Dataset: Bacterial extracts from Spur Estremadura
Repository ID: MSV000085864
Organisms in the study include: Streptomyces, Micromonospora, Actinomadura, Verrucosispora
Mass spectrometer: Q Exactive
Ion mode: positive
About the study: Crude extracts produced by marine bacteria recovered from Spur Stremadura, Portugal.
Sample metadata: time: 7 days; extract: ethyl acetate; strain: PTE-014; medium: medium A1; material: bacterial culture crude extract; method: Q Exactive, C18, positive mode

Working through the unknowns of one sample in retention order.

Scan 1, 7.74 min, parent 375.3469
(89.0602 | 100),(151.0965 | 35) <C6H15O4+>,(133.0860 | 20),(85.1017 | 17) <C6H13+>,(107.0706 | 5) <C4H11O3+>,(97.1016 | 3)
Result: Likely 2-[2-(2-hexadecoxyethoxy)ethoxy]ethanol, CCCCCCCCCCCCCCCCOCCOCCOCCO or a close isomer (C22H46O4, [M+H]+).
Possible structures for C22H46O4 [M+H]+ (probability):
2-[2-(2-hexadecoxyethoxy)ethoxy]ethanol, CCCCCCCCCCCCCCCCOCCOCCOCCO: 0.71
not listed: 0.29

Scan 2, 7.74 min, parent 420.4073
(89.0602 | 100),(151.0965 | 40) <C6H15O4+>,(133.0860 | 37),(90.9771 | 21),(85.1017 | 20) <C6H13+>,(375.3465 | 19) <C22H47O4+ (loss of C2H7N)>,(80.9484 | 18),(216.9227 | 17),(90.0635 | 13),(158.9642 | 13),(195.1229 | 12),(226.9519 | 11),(149.0232 | 9),(101.0602 | 9) <C5H9O2+>,(150.0264 | 7),(129.0910 | 7) <C7H13O2+>,(196.1261 | 6),(134.0895 | 6)
Result: Best ion formula, uncertain: C24H54NO4+. This spectrum alone may not be enough to confirm it.
Possible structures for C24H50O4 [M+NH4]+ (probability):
2-[2-(2-octadecoxyethoxy)ethoxy]ethanol, CCCCCCCCCCCCCCCCCCOCCOCCOCCO: 0.27
not listed: 0.73

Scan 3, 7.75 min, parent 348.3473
(107.0706 | 100) <C4H11O3+>,(89.0602 | 76),(85.1017 | 17) <C6H13+>,(331.3203 | 15) <C20H43O3+ (loss of NH3)>
Result: Likely formula C20H42O3 ([M+NH4]+, ion C20H46NO3+).
Possible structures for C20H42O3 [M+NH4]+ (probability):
2-(2-hexadecoxyethoxy)ethanol, CCCCCCCCCCCCCCCCOCCOCCO: 0.45
not listed: 0.55

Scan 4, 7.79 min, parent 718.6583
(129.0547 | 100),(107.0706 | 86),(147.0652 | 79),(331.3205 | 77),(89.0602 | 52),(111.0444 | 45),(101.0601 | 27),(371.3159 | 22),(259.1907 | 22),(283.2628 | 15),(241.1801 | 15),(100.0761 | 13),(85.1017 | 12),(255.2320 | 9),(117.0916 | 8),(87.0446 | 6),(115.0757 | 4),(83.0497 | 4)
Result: Fragments with one fitting formula: 107.0706 C4H11O3+, 89.0602 C4H9O2+, 87.0446 C4H7O2+, 85.1017 C6H13+. Formula candidates: C42H88NO7+, score 0.24.

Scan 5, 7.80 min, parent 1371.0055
(117.0913 | 100) <C6H13O2+>,(115.0756 | 48) <C6H11O2+>,(99.0809 | 39) <C6H11O+>,(175.1328 | 34) <C9H19O3+>,(87.0444 | 19) <C4H7O2+>,(101.0966 | 15) <C6H13O+>,(157.1225 | 14) <C9H17O2+>,(233.1744 | 13) <C12H25O4+>,(97.0653 | 12) <C6H9O+>,(159.1368 | 9),(305.8371 | 9),(81.0705 | 9) <C6H9+>,(305.8651 | 9),(305.8095 | 8),(85.0652 | 7) <C5H9O+>,(1162.0767 | 6),(127.1121 | 6) <C8H15O+>,(1215.7483 | 6)
Result: Tentatively CC(O)COC(C)COC(C)COC(C)COC(C)COC(C)COC(C)COC(C)COC(C)COC(C)COC(C)COC(C)COC(C)COC(C)COC(C)COC(C)COC(C)COC(C)COC(C)COC(C)COC(C)COC(C)COC(C)CO (C69H140O24, [M+NH4]+).
Possible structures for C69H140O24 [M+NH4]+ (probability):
CC(O)COC(C)COC(C)COC(C)COC(C)COC(C)COC(C)COC(C)COC(C)COC(C)COC(C)COC(C)COC(C)COC(C)COC(C)COC(C)COC(C)COC(C)COC(C)COC(C)COC(C)COC(C)COC(C)CO: 0.70
not listed: 0.30

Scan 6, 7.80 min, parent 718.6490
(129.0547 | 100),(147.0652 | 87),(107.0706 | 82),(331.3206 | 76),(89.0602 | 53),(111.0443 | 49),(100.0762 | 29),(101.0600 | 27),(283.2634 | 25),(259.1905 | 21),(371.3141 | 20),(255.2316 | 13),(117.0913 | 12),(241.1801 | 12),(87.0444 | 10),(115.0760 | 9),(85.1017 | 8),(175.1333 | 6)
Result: Fragments with one fitting formula: 107.0706 C4H11O3+, 89.0602 C4H9O2+, 87.0444 C4H7O2+, 85.1017 C6H13+.

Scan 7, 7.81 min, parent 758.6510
(129.0546 | 100) <C6H9O3+>,(147.0650 | 77) <C6H11O4+>,(111.0443 | 52) <C6H7O2+>,(101.0600 | 27) <C5H9O2+>,(259.1901 | 21) <C14H27O4+ from *OC(=O)CCCCC(=O)OCC(CC)CCCC>,(371.3152 | 19) <C22H43O4+>,(241.1794 | 11) <C14H25O3+ from *C(=O)CCCCC(=O)OCC(CC)CCCC>,(83.0496 | 4)
Result: Likely Di(2-ethylhexyl) adipate, CCCCC(CC)COC(=O)CCCCC(=O)OCC(CC)CCCC (C22H42O4, [2M+NH4]+). Likely class: Fatty Acyls. This ion alone may not settle the call.

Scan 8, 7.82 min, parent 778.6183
(149.0232 | 100) <C8H5O3+>,(129.0546 | 90) <C6H9O3+>,(147.0650 | 73) <C6H11O4+>,(111.0443 | 49) <C6H7O2+>,(101.0600 | 26) <C5H9O2+>,(259.1901 | 19) <C14H27O4+>,(167.0337 | 19) <C8H7O4+>,(371.3151 | 15) <C22H43O4+>,(241.1794 | 10) <C14H25O3+>,(279.1588 | 4) <C16H23O4+>,(83.0496 | 4) <C5H7O+>
Result: Best ion formula, uncertain: C46H84NO8+.

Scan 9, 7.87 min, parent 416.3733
(147.0653 | 100) <C6H11O4+>,(129.0547 | 85) <C6H9O3+>,(111.0440 | 46) <C6H7O2+>,(101.0599 | 34) <C5H9O2+>,(259.1908 | 16) <C14H27O4+>,(337.3088 | 12) <C22H41O2+ (loss of C2H9NO2)>,(89.0605 | 8),(83.0499 | 7) <C5H7O+>,(185.1470 | 6),(81.0707 | 5) <C6H9+>,(75.9954 | 5)
Result: Likely formula C24H46O4 ([M+NH4]+, ion C24H50NO4+). Likely class: Fatty Acyls.
Possible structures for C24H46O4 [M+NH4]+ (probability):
bis(7-methyloctyl) hexanedioate, CC(C)CCCCCCOC(=O)CCCCC(=O)OCCCCCCC(C)C: 0.10
dinonyl hexanedioate, CCCCCCCCCOC(=O)CCCCC(=O)OCCCCCCCCC: 0.04
not listed: 0.86

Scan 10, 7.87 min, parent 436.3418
(149.0233 | 100) <C8H5O3+>,(395.3039 | 42) <C23H41NO4+•>,(89.0602 | 32),(167.0339 | 17) <C8H7O4+>,(133.0860 | 15),(419.3730 | 13),(195.1227 | 11),(394.3016 | 7),(85.1017 | 6) <C6H13+>,(177.1127 | 3)
Result: Best ion formula, uncertain: C26H46NO4+. Likely class: Benzene and substituted derivatives.

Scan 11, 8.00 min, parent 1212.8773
(89.0602 | 100) <C4H9O2+>,(133.0858 | 55) <C6H13O3+>,(87.0445 | 21) <C4H7O2+>,(85.1017 | 19) <C6H13+>,(177.1121 | 12) <C8H17O4+>,(117.0911 | 12) <C6H13O2+>,(97.1016 | 8) <C7H13+>,(131.0706 | 5) <C6H11O3+>,(305.8448 | 5),(305.8177 | 5),(305.7892 | 4),(113.0600 | 4),(518.6148 | 3),(111.1170 | 3)
Result: Tentatively CCCCCCCCCCCCCCCCCCOCCOCCOCCOCCOCCOCCOCCOCCOCCOCCOCCOCCOCCOCCOCCOCCOCCOCCOCCOCCOCCO or a related isomer (C60H122O22, [M+NH4]+).
Possible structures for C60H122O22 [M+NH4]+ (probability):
CCCCCCCCCCCCCCCCCCOCCOCCOCCOCCOCCOCCOCCOCCOCCOCCOCCOCCOCCOCCOCCOCCOCCOCCOCCOCCOCCO: 0.42
not listed: 0.58

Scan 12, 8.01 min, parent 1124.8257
(89.0602 | 100) <C4H9O2+>,(133.0859 | 46) <C6H13O3+>,(87.0445 | 23) <C4H7O2+>,(85.1017 | 16) <C6H13+>,(117.0912 | 12) <C6H13O2+>,(177.1120 | 12) <C8H17O4+>,(97.1016 | 7) <C7H13+>,(131.0703 | 5) <C6H11O3+>,(83.0863 | 4) <C6H11+>
Result: Tentatively CCCCCCCCCCCCCCCCCCOCCOCCOCCOCCOCCOCCOCCOCCOCCOCCOCCOCCOCCOCCOCCOCCOCCOCCOCCO or a related isomer (C56H114O20, [M+NH4]+).
Possible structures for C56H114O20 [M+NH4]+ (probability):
CCCCCCCCCCCCCCCCCCOCCOCCOCCOCCOCCOCCOCCOCCOCCOCCOCCOCCOCCOCCOCCOCCOCCOCCOCCO: 0.41
not listed: 0.59

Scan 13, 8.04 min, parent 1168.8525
(89.0602 | 100) <C4H9O2+>,(133.0860 | 44) <C6H13O3+>,(87.0446 | 26) <C4H7O2+>,(85.1016 | 15) <C6H13+>,(117.0911 | 11) <C6H13O2+>,(177.1120 | 9) <C8H17O4+>,(131.0704 | 7) <C6H11O3+>,(97.1014 | 6) <C7H13+>,(111.1171 | 6) <C8H15+>,(305.8295 | 4),(305.8040 | 4),(305.7737 | 4),(83.0858 | 4),(175.0960 | 3)
Result: Tentatively CCCCCCCCCCCCCCCCCCOCCOCCOCCOCCOCCOCCOCCOCCOCCOCCOCCOCCOCCOCCOCCOCCOCCOCCOCCOCCO or a related isomer (C58H118O21, [M+NH4]+).
Possible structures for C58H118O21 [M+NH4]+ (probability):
CCCCCCCCCCCCCCCCCCOCCOCCOCCOCCOCCOCCOCCOCCOCCOCCOCCOCCOCCOCCOCCOCCOCCOCCOCCOCCO: 0.53
not listed: 0.47

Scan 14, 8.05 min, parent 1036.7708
(89.0602 | 100) <C4H9O2+>,(133.0860 | 49) <C6H13O3+>,(87.0445 | 20) <C4H7O2+>,(85.1017 | 16) <C6H13+>,(177.1120 | 15) <C8H17O4+>,(117.0912 | 13) <C6H13O2+>,(97.1016 | 8) <C7H13+>,(83.0860 | 5) <C6H11+>,(131.0703 | 4) <C6H11O3+>,(111.1172 | 4),(341.3406 | 3),(175.0972 | 3),(221.1382 | 3)
Result: Likely formula C52H106O18 ([M+NH4]+, ion C52H110NO18+).
Possible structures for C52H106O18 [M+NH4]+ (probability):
CCCCCCCCCCCCCCCCCCOCCOCCOCCOCCOCCOCCOCCOCCOCCOCCOCCOCCOCCOCCOCCOCCOCCO: 0.48
not listed: 0.52

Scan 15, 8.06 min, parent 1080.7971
(89.0602 | 100) <C4H9O2+>,(133.0860 | 46) <C6H13O3+>,(87.0446 | 22) <C4H7O2+>,(85.1017 | 18) <C6H13+>,(117.0912 | 14) <C6H13O2+>,(177.1122 | 14) <C8H17O4+>,(97.1017 | 8) <C7H13+>,(131.0702 | 5) <C6H11O3+>,(111.1171 | 4),(83.0861 | 4)
Result: Likely formula C54H110O19 ([M+NH4]+, ion C54H114NO19+). Likely class: Organooxygen compounds.
Possible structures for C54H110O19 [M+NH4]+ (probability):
CCCCCCCCCCCCCCCCCCOCCOCCOCCOCCOCCOCCOCCOCCOCCOCCOCCOCCOCCOCCOCCOCCOCCOCCO: 0.48
not listed: 0.52

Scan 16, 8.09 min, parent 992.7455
(89.0602 | 100) <C4H9O2+>,(133.0860 | 49) <C6H13O3+>,(87.0446 | 19) <C4H7O2+>,(177.1121 | 15) <C8H17O4+>,(85.1018 | 15) <C6H13+>,(117.0912 | 11) <C6H13O2+>,(97.1016 | 7) <C7H13+>,(83.0861 | 5) <C6H11+>,(131.0705 | 4) <C6H11O3+>,(111.1172 | 3)
Result: Tentatively CCCCCCCCCCCCCCCCCCOCCOCCOCCOCCOCCOCCOCCOCCOCCOCCOCCOCCOCCOCCOCCOCCO or a related isomer (C50H102O17, [M+NH4]+).
Possible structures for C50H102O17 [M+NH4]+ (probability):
CCCCCCCCCCCCCCCCCCOCCOCCOCCOCCOCCOCCOCCOCCOCCOCCOCCOCCOCCOCCOCCOCCO: 0.53
CC(C)CCCCCCCCCCCCCCCOCCOCCOCCOCCOCCOCCOCCOCCOCCOCCOCCOCCOCCOCCOCCOCCO: 0.04
not listed: 0.43

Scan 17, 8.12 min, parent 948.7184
(89.0602 | 100) <C4H9O2+>,(133.0860 | 49) <C6H13O3+>,(87.0446 | 17) <C4H7O2+>,(177.1121 | 16) <C8H17O4+>,(85.1017 | 16) <C6H13+>,(117.0912 | 11) <C6H13O2+>,(97.1016 | 6) <C7H13+>,(131.0704 | 5) <C6H11O3+>,(83.0861 | 4) <C6H11+>,(111.1171 | 4)
Result: Likely formula C48H98O16 ([M+NH4]+, ion C48H102NO16+).
Possible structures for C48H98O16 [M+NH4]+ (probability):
CCCCCCCCCCCCCCCCCCOCCOCCOCCOCCOCCOCCOCCOCCOCCOCCOCCOCCOCCOCCOCCO: 0.48
not listed: 0.52

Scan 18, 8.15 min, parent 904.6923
(89.0602 | 100) <C4H9O2+>,(133.0860 | 50) <C6H13O3+>,(177.1121 | 16) <C8H17O4+>,(85.1017 | 16) <C6H13+>,(87.0446 | 15) <C4H7O2+>,(117.0912 | 11) <C6H13O2+>,(97.1016 | 7) <C7H13+>,(83.0861 | 5) <C6H11+>,(131.0703 | 4),(111.1171 | 4),(904.6917 | 3) <C46H98NO15+ (precursor)>,(341.3412 | 3),(221.1380 | 3)
Result: Likely formula C46H94O15 ([M+NH4]+, ion C46H98NO15+). Likely class: Organooxygen compounds.
Possible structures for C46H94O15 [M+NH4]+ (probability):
CCCCCCCCCCCCCCCCCCOCCOCCOCCOCCOCCOCCOCCOCCOCCOCCOCCOCCOCCOCCO: 0.48
not listed: 0.52

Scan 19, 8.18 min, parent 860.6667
(89.0602 | 100) <C4H9O2+>,(133.0859 | 52) <C6H13O3+>,(442.3007 | 49) <C20H44NO9+>,(441.2973 | 47),(177.1121 | 17) <C8H17O4+>,(85.1017 | 16) <C6H13+>,(87.0446 | 13) <C4H7O2+>,(117.0912 | 10) <C6H13O2+>,(97.1016 | 7) <C7H13+>,(83.0860 | 5) <C6H11+>,(111.1171 | 5) <C8H15+>,(860.6648 | 4) <C44H94NO14+ (precursor)>,(341.3412 | 4),(131.0703 | 3)
Result: Best ion formula, uncertain: C44H94NO14+.

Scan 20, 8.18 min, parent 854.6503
(85.1017 | 100) <C6H13+>,(149.0233 | 86) <C8H5O3+>,(127.1482 | 22) <C9H19+>,(419.3149 | 15) <C26H43O4+>,(293.1744 | 12) <C17H25O4+>,(275.1639 | 9) <C17H23O3+>,(167.0337 | 9) <C8H7O4+>,(100.0760 | 7) <C5H10NO+>
Result: Tentatively Diisononyl phthalate, CC(C)CCCCCCOC(=O)c1ccccc1C(=O)OCCCCCCC(C)C or a related isomer (C26H42O4, [2M+NH4]+). This ion alone may not settle the call.

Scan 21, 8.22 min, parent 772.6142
(89.0602 | 100) <C4H9O2+>,(133.0859 | 55) <C6H13O3+>,(85.1017 | 18) <C6H13+>,(177.1121 | 17) <C8H17O4+>,(87.0446 | 10) <C4H7O2+>,(117.0912 | 10) <C6H13O2+>,(97.1016 | 8) <C7H13+>,(341.3411 | 5) <C22H45O2+>,(111.1171 | 4) <C8H15+>,(83.0861 | 4) <C6H11+>,(772.6135 | 4) <C40H86NO12+ (precursor)>,(755.5864 | 4),(131.0703 | 3)
Result: Likely CCCCCCCCCCCCCCCCCCOCCOCCOCCOCCOCCOCCOCCOCCOCCOCCOCCO or a close isomer (C40H82O12, [M+NH4]+). Likely class: Organooxygen compounds.
Possible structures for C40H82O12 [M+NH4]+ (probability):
CCCCCCCCCCCCCCCCCCOCCOCCOCCOCCOCCOCCOCCOCCOCCOCCOCCO: 0.71
not listed: 0.29

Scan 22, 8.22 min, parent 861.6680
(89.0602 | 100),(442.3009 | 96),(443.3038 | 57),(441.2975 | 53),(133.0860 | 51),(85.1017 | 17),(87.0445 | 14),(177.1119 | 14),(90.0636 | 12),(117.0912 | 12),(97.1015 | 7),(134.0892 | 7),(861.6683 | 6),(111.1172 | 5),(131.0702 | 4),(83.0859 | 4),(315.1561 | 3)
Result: Best ion formula, uncertain: C44H94NO14+. The selected precursor is its M+1 isotope peak.

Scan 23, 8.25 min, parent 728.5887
(89.0602 | 100),(133.0859 | 55),(177.1120 | 18),(85.1017 | 17) <C6H13+>,(87.0445 | 9) <C4H7O2+>,(117.0911 | 9) <C6H13O2+>,(97.1016 | 7) <C7H13+>,(711.5612 | 5) <C38H79O11+ (loss of NH3)>,(341.3411 | 5) <C22H45O2+>,(100.0760 | 5),(111.1170 | 5) <C8H15+>,(83.0860 | 4) <C6H11+>,(728.5900 | 4) <C38H82NO11+ (precursor)>,(221.1381 | 3)
Result: Tentatively CCCCCCCCCCCCCCCCCCOCCOCCOCCOCCOCCOCCOCCOCCOCCOCCO or a related isomer (C38H78O11, [M+NH4]+). Likely class: Organooxygen compounds.
Possible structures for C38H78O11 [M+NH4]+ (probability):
CCCCCCCCCCCCCCCCCCOCCOCCOCCOCCOCCOCCOCCOCCOCCOCCO: 0.53
not listed: 0.47

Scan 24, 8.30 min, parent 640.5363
(89.0602 | 100),(133.0859 | 55),(177.1121 | 19),(85.1017 | 17) <C6H13+>,(623.5090 | 10) <C34H71O9+ (loss of NH3)>,(97.1016 | 8) <C7H13+>,(117.0912 | 6) <C6H13O2+>,(83.0861 | 5) <C6H11+>,(341.3408 | 5) <C22H45O2+>,(371.2275 | 5) <C16H35O9+>,(87.0445 | 5) <C4H7O2+>,(111.1171 | 4) <C8H15+>,(221.1381 | 4),(385.3677 | 3)
Result: Tentatively CCCCCCCCCCCCCCCCCCOCCOCCOCCOCCOCCOCCOCCOCCO or a related isomer (C34H70O9, [M+NH4]+). Likely class: Organooxygen compounds.
Possible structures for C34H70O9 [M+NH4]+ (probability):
CCCCCCCCCCCCCCCCCCOCCOCCOCCOCCOCCOCCOCCOCCO: 0.63
not listed: 0.37

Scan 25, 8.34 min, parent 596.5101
(89.0601 | 100),(133.0859 | 55),(177.1120 | 18),(85.1017 | 16) <C6H13+>,(579.4824 | 14) <C32H67O8+ (loss of NH3)>,(327.2008 | 9) <C14H31O8+>,(97.1015 | 8) <C7H13+>,(117.0912 | 5) <C6H13O2+>,(341.3407 | 5),(83.0860 | 5) <C6H11+>,(111.1170 | 4) <C8H15+>,(87.0445 | 4)
Result: Tentatively CCCCCCCCCCCCCCCCCCOCCOCCOCCOCCOCCOCCOCCO or a related isomer (C32H66O8, [M+NH4]+). Likely class: Organooxygen compounds.
Possible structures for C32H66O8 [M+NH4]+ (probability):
CCCCCCCCCCCCCCCCCCOCCOCCOCCOCCOCCOCCOCCO: 0.66
not listed: 0.34
